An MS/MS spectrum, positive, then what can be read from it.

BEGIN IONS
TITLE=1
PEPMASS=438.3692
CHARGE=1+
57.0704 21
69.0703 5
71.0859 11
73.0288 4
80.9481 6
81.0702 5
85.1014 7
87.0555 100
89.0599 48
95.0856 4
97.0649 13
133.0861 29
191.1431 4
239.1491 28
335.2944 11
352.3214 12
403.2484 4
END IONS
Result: Small ions: 133.0861 C6H13O3+, 97.0649 C6H9O+, 89.0599 C4H9O2+, 87.0555 C3H7N2O+, 85.1014 C6H13+, 81.0702 C6H9+, 71.0859 C5H11+, 57.0704 C4H9+. Possible markers: 133.0861 (polyethylene glycol unit), 89.0599 (polyethylene glycol unit). Formula: undetermined. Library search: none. It comes off at 310 s.

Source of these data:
Source given for the study: environmental samples
Instrument: Q Exactive
Preparation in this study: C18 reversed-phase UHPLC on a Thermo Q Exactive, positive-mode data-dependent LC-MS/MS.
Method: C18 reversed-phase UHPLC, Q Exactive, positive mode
Study: EMP 500 Metabolomics
